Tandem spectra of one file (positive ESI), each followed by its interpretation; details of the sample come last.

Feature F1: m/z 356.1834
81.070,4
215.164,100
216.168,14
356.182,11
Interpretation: Ion formula probably C14H31NO7P+. RT 8.1 min.
Peak assignments: m/z 81.070 C6H9+; m/z 215.164 C12H23O3+; m/z 356.182 C14H31NO7P+ (precursor)

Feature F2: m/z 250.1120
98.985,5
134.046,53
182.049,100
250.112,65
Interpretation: Likely formula C11H15N5S ([M+H]+, ion C11H16N5S+). RT 8.4 min.
Possible structures for C11H15N5S [M+H]+ (probability): N-(3-methylbut-2-enyl)-2-methylsulfanyl-7H-purin-6-amine, CSc1nc(NCC=C(C)C)c2[nH]cnc2n1 (0.33); 2-methylsulfanyl-N-pent-1-enyl-7H-purin-6-amine, CCCC=CNc1nc(SC)nc2nc[nH]c12 (0.10); N-(3-methylbut-1-enyl)-2-methylsulfanyl-7H-purin-6-amine, CSc1nc(NC=CC(C)C)c2[nH]cnc2n1 (0.05); N-(3-methylbut-3-enyl)-2-methylsulfanyl-7H-purin-6-amine, C=C(C)CCNc1nc(SC)nc2nc[nH]c12 (0.03); something else (0.49)
Peak assignments: m/z 134.046 C5H4N5+; m/z 182.049 C6H8N5S+ (C5H8 lost); m/z 250.112 C11H16N5S+ (precursor)

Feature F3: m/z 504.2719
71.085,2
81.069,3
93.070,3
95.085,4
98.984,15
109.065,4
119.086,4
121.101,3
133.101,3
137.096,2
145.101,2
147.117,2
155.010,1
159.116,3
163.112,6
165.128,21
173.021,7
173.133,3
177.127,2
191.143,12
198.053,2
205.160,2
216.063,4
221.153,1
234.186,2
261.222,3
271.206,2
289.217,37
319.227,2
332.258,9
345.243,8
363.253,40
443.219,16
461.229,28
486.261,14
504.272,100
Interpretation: Likely formula C24H42NO8P ([M+H]+, ion C24H43NO8P+). Class: Glycerophospholipids. RT 10.0 min.
Peak assignments: m/z 71.085 C5H11+; m/z 81.069 C6H9+; m/z 93.070 C7H9+; m/z 95.085 C7H11+; m/z 98.984 H4O4P+; m/z 109.065 C7H9O+; m/z 119.086 C9H11+; m/z 121.101 C9H13+; m/z 133.101 C10H13+; m/z 137.096 C9H13O+; m/z 145.101 C11H13+; m/z 147.117 C11H15+; m/z 159.116 C12H15+; m/z 163.112 C11H15O+; m/z 165.128 C11H17O+; m/z 173.021 C3H10O6P+; m/z 173.133 C13H17+; m/z 177.127 C12H17O+; m/z 191.143 C13H19O+; m/z 198.053 C5H13NO5P+; m/z 205.160 C14H21O+; m/z 216.063 C5H15NO6P+; m/z 261.222 C18H29O+; m/z 271.206 C19H27O+; m/z 289.217 C19H29O2+; m/z 319.227 C20H31O3+; m/z 332.258 C21H34NO2+; m/z 345.243 C22H33O3+; m/z 363.253 C22H35O4+; m/z 443.219 C22H36O7P+ (C2H7NO lost); m/z 461.229 C22H38O8P+ (C2H5N lost); m/z 486.261 C24H41NO7P+ (H2O lost); m/z 504.272 C24H43NO8P+ (precursor)

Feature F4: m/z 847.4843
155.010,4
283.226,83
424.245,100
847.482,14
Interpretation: A weak lead: LPE 14:1, C19H38NO7P, [2M+H]+. Another ion of the same compound would help confirm this. RT 10.7 min.
Peak assignments: m/z 283.226 C17H31O3+; m/z 424.245 C19H39NO7P+; m/z 847.482 C38H77N2O14P2+ (precursor)

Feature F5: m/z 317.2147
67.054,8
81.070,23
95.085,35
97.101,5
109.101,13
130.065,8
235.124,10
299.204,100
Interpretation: Losses from the precursor: H2O to 299.204. Candidate ion formulas, none certain: C17H33O3S+ 0.62. Top candidate: [M+H]+ of C17H32O3S. Under C17H33O3S+: peaks explained: 299.204 C17H31O2S+, 109.101 C8H13+, 97.101 C7H13+, 95.085 C7H11+, 81.070 C6H9+, 67.054 C5H7+. RT 10.9 min.

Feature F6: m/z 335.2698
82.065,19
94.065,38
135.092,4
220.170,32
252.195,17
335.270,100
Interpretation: Ion formula probably C20H35N2O2+. RT 11.0 min.
Peak assignments: m/z 82.065 C5H8N+; m/z 94.065 C6H8N+; m/z 135.092 C8H11N2+; m/z 220.170 C14H22NO+; m/z 252.195 C15H26NO2+ (C5H9N lost); m/z 335.270 C20H35N2O2+ (precursor)

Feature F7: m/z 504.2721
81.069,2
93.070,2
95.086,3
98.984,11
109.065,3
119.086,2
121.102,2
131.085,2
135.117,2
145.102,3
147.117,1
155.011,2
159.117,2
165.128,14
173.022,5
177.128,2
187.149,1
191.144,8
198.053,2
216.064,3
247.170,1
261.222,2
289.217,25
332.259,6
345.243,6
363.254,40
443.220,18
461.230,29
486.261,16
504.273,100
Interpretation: Likely formula C24H42NO8P ([M+H]+, ion C24H43NO8P+). Class: Glycerophospholipids. RT 11.2 min.
Peak assignments: m/z 81.069 C6H9+; m/z 93.070 C7H9+; m/z 95.086 C7H11+; m/z 98.984 H4O4P+; m/z 109.065 C7H9O+; m/z 119.086 C9H11+; m/z 121.102 C9H13+; m/z 131.085 C10H11+; m/z 145.102 C11H13+; m/z 159.117 C12H15+; m/z 165.128 C11H17O+; m/z 173.022 C3H10O6P+; m/z 177.128 C12H17O+; m/z 191.144 C13H19O+; m/z 198.053 C5H13NO5P+; m/z 261.222 C18H29O+; m/z 289.217 C19H29O2+; m/z 332.259 C21H34NO2+; m/z 345.243 C22H33O3+; m/z 363.254 C22H35O4+; m/z 443.220 C22H36O7P+ (C2H7NO lost); m/z 461.230 C22H38O8P+ (C2H5N lost); m/z 486.261 C24H41NO7P+ (H2O lost); m/z 504.273 C24H43NO8P+ (precursor)

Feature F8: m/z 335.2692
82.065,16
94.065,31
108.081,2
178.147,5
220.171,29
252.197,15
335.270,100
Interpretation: Ion formula probably C20H35N2O2+. RT 11.5 min.
Peak assignments: m/z 82.065 C5H8N+; m/z 94.065 C6H8N+; m/z 108.081 C7H10N+; m/z 178.147 C11H18N2+•; m/z 335.270 C20H35N2O2+ (precursor)

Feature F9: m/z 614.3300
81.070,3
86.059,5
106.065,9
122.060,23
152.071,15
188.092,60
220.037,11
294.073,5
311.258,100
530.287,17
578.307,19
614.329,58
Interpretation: Likely formula C27H52NO12P ([M+H]+, ion C27H53NO12P+). Class: Glycerophospholipids. RT 11.5 min.
Possible structures for C27H52NO12P [M+H]+ (probability): CCCCCCC=CCCCCCCCC(=O)OCC(O)COP(=O)(O)OCCNCC1(O)OCC(O)C(O)C1O (in silico) (0.13); CCCCCCC=CCCCCCCCC(=O)OC(CO)COP(=O)(O)OCCNCC1(O)OCC(O)C(O)C1O (in silico) (0.06); something else (0.81)
Peak assignments: m/z 86.059 C4H8NO+; m/z 106.065 C7H8N+; m/z 122.060 C7H8NO+; m/z 152.071 C8H10NO2+; m/z 188.092 C8H14NO4+; m/z 220.037 C7H11NO5P+; m/z 294.073 C10H17NO7P+; m/z 311.258 C19H35O3+; m/z 530.287 C26H45NO8P+ (CH8O4 lost); m/z 578.307 C27H49NO10P+ (2 H2O lost); m/z 614.329 C27H53NO12P+ (precursor)

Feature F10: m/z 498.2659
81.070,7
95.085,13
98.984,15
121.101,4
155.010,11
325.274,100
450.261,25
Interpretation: Losses from the precursor: CH4S to 450.261. Fragments with one fitting formula: 95.085 C7H11+, 81.070 C6H9+. RT 12.2 min.

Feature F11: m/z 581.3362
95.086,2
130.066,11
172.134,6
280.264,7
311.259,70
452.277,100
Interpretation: Fragments with one fitting formula: 172.134 C9H18NO2+, 130.066 C9H8N+. RT 13.2 min.

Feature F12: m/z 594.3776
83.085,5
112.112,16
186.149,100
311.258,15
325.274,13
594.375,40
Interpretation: Fragments with one fitting formula: 112.112 C7H14N+. Candidate ion formulas, none certain: C29H57NO9P+ 0.41; C36H52NO6+ 0.26. RT 13.6 min.

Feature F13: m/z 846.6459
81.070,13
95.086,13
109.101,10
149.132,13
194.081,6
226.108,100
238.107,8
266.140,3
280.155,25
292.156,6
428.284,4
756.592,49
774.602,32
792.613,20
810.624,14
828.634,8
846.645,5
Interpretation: Losses from the precursor: 2 H2O to 810.624, 3 H2O to 792.613. Fragments with one fitting formula: 149.132 C11H17+, 109.101 C8H13+, 95.086 C7H11+, 81.070 C6H9+. RT 14.2 min.

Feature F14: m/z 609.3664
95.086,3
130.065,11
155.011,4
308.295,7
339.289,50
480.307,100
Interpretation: Fragments with one fitting formula: 130.065 C9H8N+. Candidate ion formulas, none certain: C32H54N2O7P+ 0.10. RT 14.3 min.

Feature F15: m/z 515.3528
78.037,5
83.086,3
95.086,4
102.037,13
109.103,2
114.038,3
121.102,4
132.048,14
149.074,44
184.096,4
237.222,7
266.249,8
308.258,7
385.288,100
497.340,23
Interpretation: Likely formula C27H50N2O5S ([M+H]+, ion C27H51N2O5S+). Class: Fatty Acyls. RT 14.9 min.
Possible structures for C27H50N2O5S [M+H]+ (probability): CCCCCCC=CCCCCCCCC(=O)SCCNC(=O)CCNC(=O)C(O)C(C)(C)CO (in silico) (0.17); something else (0.83)
Peak assignments: m/z 78.037 C2H8NS+; m/z 95.086 C7H11+; m/z 102.037 C4H8NS+; m/z 132.048 C5H10NOS+; m/z 149.074 C5H13N2OS+; m/z 237.222 C16H29O+; m/z 308.258 C19H34NO2+; m/z 385.288 C21H41N2O2S+; m/z 497.340 C27H49N2O4S+ (H2O lost)

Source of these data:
Species: Vibrio
Mass spectrometer: impact II
This injection: medium: agar; extract: Lyophilized; strain: Of7-H2
Data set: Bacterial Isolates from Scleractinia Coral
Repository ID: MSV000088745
